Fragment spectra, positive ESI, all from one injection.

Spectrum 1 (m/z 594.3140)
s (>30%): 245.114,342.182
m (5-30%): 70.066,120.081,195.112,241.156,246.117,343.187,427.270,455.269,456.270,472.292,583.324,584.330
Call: Fragments with one fitting formula: 70.066 C4H8N+. No confident formula. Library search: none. tR 4.1 min.

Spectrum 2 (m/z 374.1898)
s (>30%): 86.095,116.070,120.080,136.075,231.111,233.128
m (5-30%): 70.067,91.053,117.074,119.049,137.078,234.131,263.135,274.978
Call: Fragments with one fitting formula: 120.080 C8H10N+, 116.070 C5H10NO2+. No confident formula. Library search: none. tR 4.1 min.

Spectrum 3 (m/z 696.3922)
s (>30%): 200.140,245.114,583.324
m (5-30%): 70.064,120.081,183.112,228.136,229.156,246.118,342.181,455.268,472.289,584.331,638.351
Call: Fragments with one fitting formula: 120.081 C8H10N+, 70.064 C4H8N+. No confident formula. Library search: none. tR 4.2 min.

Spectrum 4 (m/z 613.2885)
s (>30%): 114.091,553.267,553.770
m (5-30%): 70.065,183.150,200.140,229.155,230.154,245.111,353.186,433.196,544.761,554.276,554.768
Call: Neutral losses: C2H4O2 to 553.267. Fragments with one fitting formula: 70.065 C4H8N+. No confident formula. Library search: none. tR 4.2 min.

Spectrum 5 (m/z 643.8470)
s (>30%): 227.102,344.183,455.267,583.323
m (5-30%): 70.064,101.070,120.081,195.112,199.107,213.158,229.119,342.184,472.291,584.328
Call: Fragments with one fitting formula: 120.081 C8H10N+, 101.070 C4H9N2O+, 70.064 C4H8N+. No confident formula. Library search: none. tR 4.2 min.

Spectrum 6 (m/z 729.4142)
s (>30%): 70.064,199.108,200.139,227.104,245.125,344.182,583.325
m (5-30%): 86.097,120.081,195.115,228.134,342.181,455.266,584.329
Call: Fragments with one fitting formula: 120.081 C8H10N+, 70.064 C4H8N+. No confident formula. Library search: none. tR 4.3 min.

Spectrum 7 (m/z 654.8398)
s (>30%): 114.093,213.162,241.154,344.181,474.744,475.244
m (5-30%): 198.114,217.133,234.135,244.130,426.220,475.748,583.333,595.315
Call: No confident formula. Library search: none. tR 4.4 min.

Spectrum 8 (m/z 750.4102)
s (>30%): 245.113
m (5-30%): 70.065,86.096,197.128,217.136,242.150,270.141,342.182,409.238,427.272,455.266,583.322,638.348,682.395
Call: Fragments with one fitting formula: 86.096 C5H12N+, 70.065 C4H8N+. No confident formula. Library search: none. tR 4.4 min.

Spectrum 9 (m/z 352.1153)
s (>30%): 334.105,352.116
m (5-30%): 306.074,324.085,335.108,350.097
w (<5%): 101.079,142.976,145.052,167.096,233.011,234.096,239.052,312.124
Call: Ion formula C18H19NNaO5+; adduct and structure open. This scan alone may not settle the call. tR 4.6 min.
Annotated peaks: m/z 352.116 C18H19NNaO5+ (precursor); m/z 334.105 C18H17NNaO4+ (H2O lost); m/z 324.085 C16H15NNaO5+ (C2H4 lost); m/z 306.074 C16H13NNaO4+ (C2H6O lost)

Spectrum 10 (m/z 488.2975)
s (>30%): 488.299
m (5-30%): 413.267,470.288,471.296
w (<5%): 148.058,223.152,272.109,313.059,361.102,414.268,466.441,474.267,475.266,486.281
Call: Tentatively glycocholic acid, CC(CCC(=O)NCC(=O)O)C1CCC2C3C(O)CC4CC(O)CCC4(C)C3CC(O)C12C or a related isomer (C26H43NO6, [M+Na]+). Class: Steroids and steroid derivatives. tR 4.7 min.
Annotated peaks: m/z 488.299 C26H43NNaO6+ (precursor); m/z 471.296 C26H42NNaO5+•; m/z 470.288 C26H41NNaO5+ (H2O lost); m/z 413.267 C24H38NaO4+ (C2H5NO2 lost); m/z 272.109 C10H19NNaO6+

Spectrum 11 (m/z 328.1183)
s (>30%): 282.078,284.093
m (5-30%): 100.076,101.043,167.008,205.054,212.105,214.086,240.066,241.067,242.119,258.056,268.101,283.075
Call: Ion formula C18H18NO5+; adduct and structure open. This scan alone may not settle the call. tR 4.7 min.

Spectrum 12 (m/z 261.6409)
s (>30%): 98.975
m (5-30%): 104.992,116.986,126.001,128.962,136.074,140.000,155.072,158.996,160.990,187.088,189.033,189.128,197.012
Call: Reads as inorganic or metal-containing ion. tR 4.7 min.

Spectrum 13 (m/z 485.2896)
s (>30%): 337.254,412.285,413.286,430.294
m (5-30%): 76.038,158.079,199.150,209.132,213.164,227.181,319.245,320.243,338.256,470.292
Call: No confident formula. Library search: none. tR 4.7 min.

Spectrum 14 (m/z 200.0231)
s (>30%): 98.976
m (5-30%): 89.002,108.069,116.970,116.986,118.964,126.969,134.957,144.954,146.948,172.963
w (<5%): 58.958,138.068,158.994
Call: Reads as inorganic or metal-containing ion. tR 4.9 min.

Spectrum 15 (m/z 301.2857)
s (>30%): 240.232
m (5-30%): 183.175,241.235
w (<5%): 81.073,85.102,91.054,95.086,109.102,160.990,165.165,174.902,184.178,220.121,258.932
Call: Tentatively lauramidopropyl dimethylamine oxide, CCCCCCCCCCCC(=O)NCCC[N+](C)(C)[O-] or a related isomer (C17H36N2O2, [M+H]+). This scan alone may not settle the call. tR 4.9 min.
Annotated peaks: m/z 240.232 C15H30NO+ (C2H7NO lost)
Possible structures for C17H36N2O2 [M+H]+ (probability): lauramidopropyl dimethylamine oxide, CCCCCCCCCCCC(=O)NCCC[N+](C)(C)[O-] 0.53; none of these 0.47

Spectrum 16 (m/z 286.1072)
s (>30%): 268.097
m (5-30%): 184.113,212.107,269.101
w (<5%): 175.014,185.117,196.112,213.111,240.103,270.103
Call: [M+H]+ of C16H15NO4, probably Coumarin 343, O=C(O)c1cc2cc3c4c(c2oc1=O)CCCN4CCC3. Class: Coumarins and derivatives. tR 5.1 min.
Annotated peaks: m/z 268.097 C16H14NO3+ (H2O lost); m/z 212.107 C14H14NO+ (C2H2O3 lost); m/z 184.113 C13H14N+ (C3H2O4 lost)
Possible structures for C16H15NO4 [M+H]+ (probability): Coumarin 343, O=C(O)c1cc2cc3c4c(c2oc1=O)CCCN4CCC3 0.82; none of these 0.18

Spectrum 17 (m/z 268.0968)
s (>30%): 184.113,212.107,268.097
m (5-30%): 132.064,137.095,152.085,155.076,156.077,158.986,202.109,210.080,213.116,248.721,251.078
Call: Best ion formula, uncertain: C16H14NO3+. tR 5.1 min.

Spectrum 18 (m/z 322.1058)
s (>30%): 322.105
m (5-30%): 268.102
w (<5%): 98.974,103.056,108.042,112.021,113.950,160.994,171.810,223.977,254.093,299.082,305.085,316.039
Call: Best ion formula, uncertain: C17H17NNaO4+. Another ion of the same compound would help confirm this. tR 5.2 min.

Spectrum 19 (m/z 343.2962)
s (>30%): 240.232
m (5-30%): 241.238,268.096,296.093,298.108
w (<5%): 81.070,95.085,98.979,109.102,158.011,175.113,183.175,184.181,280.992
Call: Best ion formula, uncertain: C19H39N2O3+. Class: Carboxylic acids and derivatives. tR 5.2 min.
Annotated peaks: m/z 240.232 C15H30NO+ (C4H9NO2 lost)

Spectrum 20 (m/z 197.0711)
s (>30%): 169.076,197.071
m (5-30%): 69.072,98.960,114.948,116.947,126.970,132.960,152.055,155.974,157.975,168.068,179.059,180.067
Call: Ion C12H9N2O+, likely [M+H]+ of C12H8N2O; structure open. tR 5.3 min.

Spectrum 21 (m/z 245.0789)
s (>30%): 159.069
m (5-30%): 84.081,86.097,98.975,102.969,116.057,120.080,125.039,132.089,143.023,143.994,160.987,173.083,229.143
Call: Fragments with one fitting formula: 86.097 C5H12N+, 84.081 C5H10N+. No confident formula. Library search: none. tR 5.4 min.

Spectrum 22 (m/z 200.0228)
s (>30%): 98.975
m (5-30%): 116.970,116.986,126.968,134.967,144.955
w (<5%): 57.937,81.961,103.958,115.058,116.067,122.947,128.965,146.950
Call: Reads as inorganic or metal-containing ion. tR 5.4 min.

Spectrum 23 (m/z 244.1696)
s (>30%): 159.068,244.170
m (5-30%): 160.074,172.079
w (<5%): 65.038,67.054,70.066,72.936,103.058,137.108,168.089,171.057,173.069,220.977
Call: Ion C16H22NO+, likely [M+H]+ of C16H21NO; structure open. This scan alone may not settle the call. tR 5.4 min.
Annotated peaks: m/z 244.170 C16H22NO+ (precursor); m/z 159.068 C10H9NO+•; m/z 70.066 C4H8N+ (C12H14O lost); m/z 67.054 C5H7+ (C11H15NO lost); m/z 65.038 C5H5+ (C11H17NO lost)
Possible structures for C16H21NO [M+H]+ (probability): 2-(5-methylhexyl)-1H-quinolin-4-one, CC(C)CCCCc1cc(=O)c2ccccc2[nH]1 0.15; HHQ, CCCCCCCc1cc(=O)c2ccccc2[nH]1 0.09; none of these 0.76

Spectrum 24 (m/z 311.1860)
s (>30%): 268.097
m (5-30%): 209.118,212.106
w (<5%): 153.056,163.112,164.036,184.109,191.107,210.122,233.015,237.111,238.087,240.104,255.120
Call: Best ion formula, uncertain: C17H27O5+. This scan alone may not settle the call. Some main peaks are unassigned, so the spectrum may be mixed. tR 5.5 min.

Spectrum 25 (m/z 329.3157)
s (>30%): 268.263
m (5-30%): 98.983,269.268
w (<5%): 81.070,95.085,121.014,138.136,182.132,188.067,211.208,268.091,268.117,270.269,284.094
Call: Tentatively N,N-dimethyl-3-(tetradecanoylamino)propan-1-amine oxide, CCCCCCCCCCCCCC(=O)NCCC[N+](C)(C)[O-] or a related isomer (C19H40N2O2, [M+H]+). tR 5.6 min.
Annotated peaks: m/z 268.263 C17H34NO+ (C2H7NO lost)
Possible structures for C19H40N2O2 [M+H]+ (probability): N,N-dimethyl-3-(tetradecanoylamino)propan-1-amine oxide, CCCCCCCCCCCCCC(=O)NCCC[N+](C)(C)[O-] 0.70; none of these 0.30

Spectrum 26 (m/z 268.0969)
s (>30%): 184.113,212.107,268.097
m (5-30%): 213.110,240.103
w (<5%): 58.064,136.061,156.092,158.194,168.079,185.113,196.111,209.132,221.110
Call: Best ion formula, uncertain: C16H14NO3+. This scan alone may not settle the call. tR 5.7 min.
Annotated peaks: m/z 268.097 C16H14NO3+ (precursor); m/z 212.107 C14H14NO+ (C2O2 lost); m/z 196.111 C14H14N+ (C2O3 lost); m/z 184.113 C13H14N+ (C3O3 lost)
Possible structures for C16H15NO4 [M+H-H2O]+ (probability): Coumarin 343, O=C(O)c1cc2cc3c4c(c2oc1=O)CCCN4CCC3 0.30; none of these 0.70

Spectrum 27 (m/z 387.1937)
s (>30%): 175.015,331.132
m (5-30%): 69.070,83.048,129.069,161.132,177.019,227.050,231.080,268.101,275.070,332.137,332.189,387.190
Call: Best ion formula, uncertain: C19H32O6P+. tR 5.8 min.
Annotated peaks: m/z 387.190 C19H32O6P+ (precursor); m/z 331.132 C15H24O6P+ (C4H8 lost); m/z 175.015 C6H8O4P+; m/z 161.132 C12H17+; m/z 129.069 C10H9+; m/z 83.048 C5H7O+; m/z 69.070 C5H9+
Possible structures for C19H31O6P [M+H]+ (probability): CC(C)(C)c1ccc(OP2(=O)OCC(CO)(CO)CO2)c(C(C)(C)C)c1 (in silico) 0.18; none of these 0.82

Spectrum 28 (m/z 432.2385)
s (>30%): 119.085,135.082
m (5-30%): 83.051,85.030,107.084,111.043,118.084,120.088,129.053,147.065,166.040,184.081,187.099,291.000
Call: Best ion formula, uncertain: C24H34NO6+. Another ion of the same compound would help confirm this. tR 5.9 min.
Annotated peaks: m/z 184.081 C5H14NO6+; m/z 147.065 C6H11O4+; m/z 119.085 C9H11+; m/z 111.043 C6H7O2+

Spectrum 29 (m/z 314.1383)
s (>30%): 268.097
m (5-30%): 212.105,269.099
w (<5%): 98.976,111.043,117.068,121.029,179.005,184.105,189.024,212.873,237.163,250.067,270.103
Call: [M+H]+ of C18H19NO4; best candidate, uncertain: Coumarin 314, CCOC(=O)c1cc2cc3c4c(c2oc1=O)CCCN4CCC3. This scan alone may not settle the call. tR 5.9 min.
Annotated peaks: m/z 268.097 C16H14NO3+ (C2H6O lost)
Possible structures for C18H19NO4 [M+H]+ (probability): Coumarin 314, CCOC(=O)c1cc2cc3c4c(c2oc1=O)CCCN4CCC3 0.54; none of these 0.46

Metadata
MS platform: impact
Preparation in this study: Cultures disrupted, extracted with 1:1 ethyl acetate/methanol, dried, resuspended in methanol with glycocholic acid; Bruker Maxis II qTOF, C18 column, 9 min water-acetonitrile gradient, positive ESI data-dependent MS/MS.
Time: 72 h
Medium: LB
Run type: medium control
Setting: static 24-well plate, 37 C
Project: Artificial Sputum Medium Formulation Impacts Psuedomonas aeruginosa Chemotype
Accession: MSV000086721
